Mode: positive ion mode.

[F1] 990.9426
strong (>30%): 102.1279
medium (5-30%): 85.1014 [C6H13+]
weak (<5%): 659.6555 479.7796 617.6123 126.1702 172.9129 266.7129 550.6508 134.1041
-> Ion formula probably C63H124NO6+.

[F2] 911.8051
strong (>30%): 911.8049 [precursor]
medium (5-30%): 627.5334 [C39H72NaO4+]
weak (<5%): 605.5500 629.5508 655.5682 607.5686 [C39H75O4+] 601.5183 577.5167 [C35H70NaO4+] 599.5042 [C37H68NaO4+] 633.5812
-> Ion C57H108NaO6+, likely [M+Na]+ of C57H108O6; structure open. Likely class: Glycerolipids.

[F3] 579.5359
strong (>30%): 579.5355 [precursor]
medium (5-30%): 57.0703 [C4H9+] 95.0857 [C7H11+] 71.0858 [C5H11+] 85.1013 [C6H13+] 83.0854 [C6H11+] 97.1015 [C7H13+] 219.2169 85.0170 85.0768
-> Ion formula probably C37H71O4+.

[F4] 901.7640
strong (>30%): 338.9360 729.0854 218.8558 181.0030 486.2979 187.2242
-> Ion formula C55H106KO6+; adduct and structure open. Another ion of the same compound would help confirm this. Much of the strong signal is not assigned to this ion.

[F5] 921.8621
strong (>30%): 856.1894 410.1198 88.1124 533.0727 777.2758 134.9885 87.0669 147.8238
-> Ion formula C57H113N2O6+; adduct and structure open. Another ion of the same compound would help confirm this. Much of the strong signal is not assigned to this ion.

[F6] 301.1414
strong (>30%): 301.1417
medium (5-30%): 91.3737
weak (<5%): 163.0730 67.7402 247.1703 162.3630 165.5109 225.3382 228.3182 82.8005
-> Ion formula C16H22NaO4+; adduct and structure open. Another ion of the same compound would help confirm this.

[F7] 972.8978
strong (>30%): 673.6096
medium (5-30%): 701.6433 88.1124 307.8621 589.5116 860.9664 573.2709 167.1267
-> Ion formula C62H118NO6+; adduct and structure open.

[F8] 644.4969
strong (>30%): 89.0599 [C4H9O2+] 133.0862 [C6H13O3+] 177.1123 [C8H17O4+] 459.2786 [C20H43O11+]
medium (5-30%): 484.7463 234.9942 130.9313
-> Ion C32H70NO11+, likely [M+NH4]+ of C32H66O11; structure open. Likely class: Organooxygen compounds.
Ranked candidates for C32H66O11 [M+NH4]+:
CCCCCCCCCCCCOCCOCCOCCOCCOCCOCCOCCOCCOCCOCCO (0.37)
CC(C)CC(C)CC(CC(C)C)OCCOCCOCCOCCOCCOCCOCCOCCOCCOCCO (0.06)
CCCCCCCCCCC(C)OCCOCCOCCOCCOCCOCCOCCOCCOCCOCCO (in silico) (0.04)
not listed (0.53)

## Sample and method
Organism or sample type: Homo sapiens
MS platform: Thermo Q Exactive Orbitrap
Strain: 22Rv1
Material: prostate cancer cells
Extract: butanol-methanol 1:1
Genotype: wild type control
Sample: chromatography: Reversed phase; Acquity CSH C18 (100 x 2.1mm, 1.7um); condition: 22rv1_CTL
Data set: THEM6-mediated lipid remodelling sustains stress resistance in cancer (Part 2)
